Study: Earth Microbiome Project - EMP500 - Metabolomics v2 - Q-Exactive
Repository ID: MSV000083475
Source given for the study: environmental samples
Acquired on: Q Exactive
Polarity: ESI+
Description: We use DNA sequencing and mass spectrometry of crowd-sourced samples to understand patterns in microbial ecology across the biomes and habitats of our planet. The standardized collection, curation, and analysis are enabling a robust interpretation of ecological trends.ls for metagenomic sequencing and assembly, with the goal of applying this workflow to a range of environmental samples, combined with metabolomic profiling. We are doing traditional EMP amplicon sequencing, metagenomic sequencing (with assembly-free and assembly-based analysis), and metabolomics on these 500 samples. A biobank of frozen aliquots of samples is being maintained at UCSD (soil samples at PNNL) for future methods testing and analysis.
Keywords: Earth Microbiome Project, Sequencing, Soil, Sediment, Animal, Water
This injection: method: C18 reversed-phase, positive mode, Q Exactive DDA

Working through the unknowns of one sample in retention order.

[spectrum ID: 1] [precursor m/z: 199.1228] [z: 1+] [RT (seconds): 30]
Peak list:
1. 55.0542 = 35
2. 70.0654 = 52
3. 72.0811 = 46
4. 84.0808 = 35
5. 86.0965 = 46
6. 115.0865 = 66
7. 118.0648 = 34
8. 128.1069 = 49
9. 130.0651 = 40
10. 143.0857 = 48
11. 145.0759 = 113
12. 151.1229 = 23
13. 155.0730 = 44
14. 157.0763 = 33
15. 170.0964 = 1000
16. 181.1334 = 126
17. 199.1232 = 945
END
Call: Likely formula C13H14N2 ([M+H]+, ion C13H15N2+).
Peak formulas, by exact mass: 199.1232: precursor | 170.0964: C12H12N+ (loss of CH3N) | 145.0759: C9H9N2+ (loss of C4H6) | 143.0857: C11H11+ (loss of C2H4N2) | 130.0651: C9H8N+ (loss of C4H7N) | 72.0811: C4H10N+ | 70.0654: C4H8N+
Structure candidates for C13H14N2 [M+H]+, most likely first: 3-(1,2,3,6-tetrahydropyridin-4-yl)-1H-indole, C1=C(c2c[nH]c3ccccc23)CCNC1 0.38 | something else 0.62

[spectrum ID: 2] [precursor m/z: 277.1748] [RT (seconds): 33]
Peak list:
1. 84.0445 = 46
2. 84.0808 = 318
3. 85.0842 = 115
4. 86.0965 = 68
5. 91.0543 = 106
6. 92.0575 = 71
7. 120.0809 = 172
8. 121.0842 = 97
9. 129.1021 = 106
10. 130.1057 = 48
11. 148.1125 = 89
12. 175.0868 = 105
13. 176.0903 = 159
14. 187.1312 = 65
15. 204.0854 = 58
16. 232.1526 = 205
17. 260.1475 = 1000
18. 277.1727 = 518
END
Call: Neutral losses: NH3 to 260.1475, CH3NO to 232.1526. Low-mass fragments fit 129.1021 C6H13N2O+, 120.0809 C8H10N+, 91.0543 C7H7+, 86.0965 C5H12N+, 84.0808 C5H10N+. Often a marker: 120.0809 (phenylalanine immonium), 84.0808 (lysine or pipecolate immonium); isomers are possible. No formula scored well. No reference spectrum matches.

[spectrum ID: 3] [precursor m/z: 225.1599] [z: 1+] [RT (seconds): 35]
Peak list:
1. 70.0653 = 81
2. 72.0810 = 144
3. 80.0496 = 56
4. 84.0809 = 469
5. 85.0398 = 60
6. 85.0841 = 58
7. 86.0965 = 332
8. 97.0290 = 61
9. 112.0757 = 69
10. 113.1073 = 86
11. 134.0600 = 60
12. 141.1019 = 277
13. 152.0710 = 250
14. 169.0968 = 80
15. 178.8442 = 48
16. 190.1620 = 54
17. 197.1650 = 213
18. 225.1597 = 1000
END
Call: Ion formula probably C12H21N2O2+.
Peak formulas, by exact mass: 225.1597: precursor | 197.1650: C11H21N2O+ (loss of CO) | 169.0968: C8H13N2O2+ (loss of C4H8) | 152.0710: C8H10NO2+ (loss of C4H11N) | 141.1019: C7H13N2O+ (loss of C5H8O) | 113.1073: C6H13N2+ | 112.0757: C6H10NO+ | 97.0290: C5H5O2+ | 86.0965: C5H12N+ | 85.0398: C3H5N2O+ | 84.0809: C5H10N+ | 80.0496: C5H6N+ | 72.0810: C4H10N+ | 70.0653: C4H8N+

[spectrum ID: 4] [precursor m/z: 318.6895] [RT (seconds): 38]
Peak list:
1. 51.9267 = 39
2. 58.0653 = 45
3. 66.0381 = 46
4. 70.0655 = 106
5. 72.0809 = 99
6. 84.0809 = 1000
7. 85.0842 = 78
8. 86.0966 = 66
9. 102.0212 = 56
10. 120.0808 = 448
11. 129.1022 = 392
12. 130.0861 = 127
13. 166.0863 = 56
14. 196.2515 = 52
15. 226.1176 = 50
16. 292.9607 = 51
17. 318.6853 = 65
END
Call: Low-mass fragments fit 86.0966 C5H12N+, 84.0809 C5H10N+, 72.0809 C4H10N+, 70.0655 C4H8N+. Often a marker: 84.0809 (lysine or pipecolate immonium); isomers are possible. No formula scored well. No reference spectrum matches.

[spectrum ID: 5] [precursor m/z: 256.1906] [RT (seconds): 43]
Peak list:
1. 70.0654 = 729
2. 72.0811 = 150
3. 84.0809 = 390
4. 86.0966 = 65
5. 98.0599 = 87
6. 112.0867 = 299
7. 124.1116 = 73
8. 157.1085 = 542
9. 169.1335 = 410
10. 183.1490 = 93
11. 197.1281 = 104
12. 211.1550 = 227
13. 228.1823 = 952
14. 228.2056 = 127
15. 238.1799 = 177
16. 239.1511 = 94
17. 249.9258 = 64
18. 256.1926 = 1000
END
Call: Neutral losses: H2O to 238.1799. Low-mass fragments fit 124.1116 C8H14N+, 98.0599 C5H8NO+, 86.0966 C5H12N+, 84.0809 C5H10N+, 72.0811 C4H10N+, 70.0654 C4H8N+. Often a marker: 84.0809 (lysine or pipecolate immonium), 70.0654 (proline immonium); isomers are possible. No formula scored well. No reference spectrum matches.

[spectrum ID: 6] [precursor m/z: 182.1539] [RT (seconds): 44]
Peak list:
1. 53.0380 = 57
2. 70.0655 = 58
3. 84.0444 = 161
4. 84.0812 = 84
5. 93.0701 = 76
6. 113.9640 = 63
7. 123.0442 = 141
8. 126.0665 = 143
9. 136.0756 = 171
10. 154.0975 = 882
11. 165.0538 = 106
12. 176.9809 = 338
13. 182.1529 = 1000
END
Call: Ion formula probably C11H20NO+.

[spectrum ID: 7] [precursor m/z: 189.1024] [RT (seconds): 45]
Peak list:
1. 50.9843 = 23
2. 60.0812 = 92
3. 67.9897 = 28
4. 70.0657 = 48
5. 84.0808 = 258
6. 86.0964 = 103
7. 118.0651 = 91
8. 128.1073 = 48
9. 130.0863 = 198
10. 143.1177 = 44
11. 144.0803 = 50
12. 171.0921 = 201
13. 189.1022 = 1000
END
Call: Likely formula C11H12N2O ([M+H]+, ion C11H13N2O+).
Peak formulas, by exact mass: 189.1022: precursor | 171.0921: C11H11N2+ (loss of H2O) | 144.0803: C10H10N+ (loss of CH3NO) | 118.0651: C8H8N+ (loss of C3H5NO) | 84.0808: C5H10N+ | 70.0657: C4H8N+

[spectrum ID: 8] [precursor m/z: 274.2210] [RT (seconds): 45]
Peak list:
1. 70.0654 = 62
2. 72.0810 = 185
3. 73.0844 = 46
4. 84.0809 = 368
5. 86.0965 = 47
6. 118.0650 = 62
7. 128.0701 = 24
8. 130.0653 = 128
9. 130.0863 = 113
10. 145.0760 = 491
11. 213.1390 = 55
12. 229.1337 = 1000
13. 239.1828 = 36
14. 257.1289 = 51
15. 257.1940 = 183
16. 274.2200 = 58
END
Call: Neutral losses: NH3 to 257.1940. Low-mass fragments fit 84.0809 C5H10N+, 72.0810 C4H10N+, 70.0654 C4H8N+. Often a marker: 84.0809 (lysine or pipecolate immonium); isomers are possible. No formula scored well. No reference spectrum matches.

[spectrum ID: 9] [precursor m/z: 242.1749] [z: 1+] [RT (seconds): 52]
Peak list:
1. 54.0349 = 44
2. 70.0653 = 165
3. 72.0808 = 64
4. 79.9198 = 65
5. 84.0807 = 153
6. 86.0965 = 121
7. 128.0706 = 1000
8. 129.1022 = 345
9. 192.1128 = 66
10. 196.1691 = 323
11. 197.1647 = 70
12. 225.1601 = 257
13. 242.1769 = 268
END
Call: Likely formula C13H23NO3 ([M+H]+, ion C13H24NO3+).
Peak formulas, by exact mass: 242.1769: precursor | 196.1691: C12H22NO+ (loss of CH2O2) | 128.0706: C6H10NO2+ | 86.0965: C5H12N+ | 84.0807: C5H10N+ | 72.0808: C4H10N+ | 70.0653: C4H8N+

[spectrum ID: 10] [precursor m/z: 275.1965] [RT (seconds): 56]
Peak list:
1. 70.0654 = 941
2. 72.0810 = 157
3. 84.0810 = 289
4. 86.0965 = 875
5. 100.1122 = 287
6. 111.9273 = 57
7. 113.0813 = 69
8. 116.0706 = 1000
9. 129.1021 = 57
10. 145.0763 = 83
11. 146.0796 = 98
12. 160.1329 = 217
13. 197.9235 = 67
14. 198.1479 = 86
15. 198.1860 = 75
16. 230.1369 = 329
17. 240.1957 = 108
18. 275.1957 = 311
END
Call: Likely formula C13H26N2O4 ([M+H]+, ion C13H27N2O4+). Class: Carboxylic acids and derivatives.
Peak formulas, by exact mass: 275.1957: precursor | 198.1860: C12H24NO+ (loss of CH3NO3) | 198.1479: C11H20NO2+ (loss of C2H7NO2) | 160.1329: C8H18NO2+ | 145.0763: C9H9N2+ | 129.1021: C6H13N2O+ | 116.0706: C5H10NO2+ | 100.1122: C6H14N+ | 86.0965: C5H12N+ | 84.0810: C5H10N+ | 72.0810: C4H10N+ | 70.0654: C4H8N+
Structure candidates for C13H26N2O4 [M+H]+, most likely first: CCCCCC(O)CC(=O)NC(CCCN)C(=O)O (in silico) 0.11 | NCCCC(NC(=O)CCCCCCCO)C(=O)O (in silico) 0.03 | something else 0.86

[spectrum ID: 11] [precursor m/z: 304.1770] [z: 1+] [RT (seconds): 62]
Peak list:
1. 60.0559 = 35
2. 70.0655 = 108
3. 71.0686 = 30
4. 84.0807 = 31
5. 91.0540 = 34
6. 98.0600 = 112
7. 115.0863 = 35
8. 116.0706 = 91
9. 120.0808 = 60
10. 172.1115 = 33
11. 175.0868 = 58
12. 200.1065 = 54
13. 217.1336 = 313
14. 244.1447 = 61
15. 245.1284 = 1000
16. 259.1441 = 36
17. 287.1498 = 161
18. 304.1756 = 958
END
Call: [M+H]+ of C15H21N5O2; probably N=C(N)NCCCC1NC(=O)C(Cc2ccccc2)NC1=O or a near isomer. Class: Carboxylic acids and derivatives.
Peak formulas, by exact mass: 304.1756: precursor | 287.1498: C15H19N4O2+ (loss of NH3) | 245.1284: C14H17N2O2+ (loss of CH5N3) | 244.1447: C14H18N3O+ (loss of CH4N2O) | 217.1336: C13H17N2O+ (loss of C2H5N3O) | 200.1065: C13H14NO+ | 175.0868: C10H11N2O+ | 120.0808: C8H10N+ | 116.0706: C5H10NO2+ | 98.0600: C5H8NO+ | 70.0655: C4H8N+
Structure candidates for C15H21N5O2 [M+H]+, most likely first: N=C(N)NCCCC1NC(=O)C(Cc2ccccc2)NC1=O 0.74 | something else 0.26

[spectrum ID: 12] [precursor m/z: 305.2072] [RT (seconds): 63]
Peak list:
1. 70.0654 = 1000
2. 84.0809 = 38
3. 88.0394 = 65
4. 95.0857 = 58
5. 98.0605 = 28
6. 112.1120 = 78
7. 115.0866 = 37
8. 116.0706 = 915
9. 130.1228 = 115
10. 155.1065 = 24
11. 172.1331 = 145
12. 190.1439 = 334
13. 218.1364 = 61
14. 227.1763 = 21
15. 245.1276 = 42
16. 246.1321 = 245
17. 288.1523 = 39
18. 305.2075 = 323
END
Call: Ion formula probably C14H29N2O5+. Another ion of the same compound would help confirm this.
Peak formulas, by exact mass: 305.2075: precursor | 190.1439: C9H20NO3+ | 172.1331: C9H18NO2+ | 130.1228: C7H16NO+ | 116.0706: C5H10NO2+ | 112.1120: C7H14N+ | 95.0857: C7H11+ | 88.0394: C3H6NO2+ | 70.0654: C4H8N+

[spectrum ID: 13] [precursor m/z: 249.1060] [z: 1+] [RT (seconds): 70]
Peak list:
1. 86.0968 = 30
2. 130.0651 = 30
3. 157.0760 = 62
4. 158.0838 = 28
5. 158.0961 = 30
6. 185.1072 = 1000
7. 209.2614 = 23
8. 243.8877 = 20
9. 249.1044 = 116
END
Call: Ranked ion formulas (unconfirmed): C13H17N2OS+ (87% of fragment height). The first would be C13H16N2OS as [M+H]+. If C13H17N2OS+: assigned ions: 185.1072 C12H13N2+, 157.0760 C10H9N2+. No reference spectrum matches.

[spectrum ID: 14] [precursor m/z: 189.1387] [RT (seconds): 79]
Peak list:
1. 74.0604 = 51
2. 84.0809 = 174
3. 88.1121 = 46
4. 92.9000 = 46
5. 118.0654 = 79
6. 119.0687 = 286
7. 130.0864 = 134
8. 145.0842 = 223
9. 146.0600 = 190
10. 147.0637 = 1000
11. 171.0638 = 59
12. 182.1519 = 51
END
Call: Ion formula probably C12H17N2+. Another ion of the same compound would help confirm this. Much of the strong signal is not assigned to this ion.

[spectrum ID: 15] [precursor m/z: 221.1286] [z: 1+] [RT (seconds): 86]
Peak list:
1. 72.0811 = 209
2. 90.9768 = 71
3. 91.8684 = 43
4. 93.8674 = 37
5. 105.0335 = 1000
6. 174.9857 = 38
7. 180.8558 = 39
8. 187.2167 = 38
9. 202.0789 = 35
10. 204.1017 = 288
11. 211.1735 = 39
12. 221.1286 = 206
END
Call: Likely formula C12H16N2O2 ([M+H]+, ion C12H17N2O2+).
Peak formulas, by exact mass: 221.1286: precursor | 204.1017: C12H14NO2+ (loss of NH3) | 105.0335: C7H5O+ | 72.0811: C4H10N+
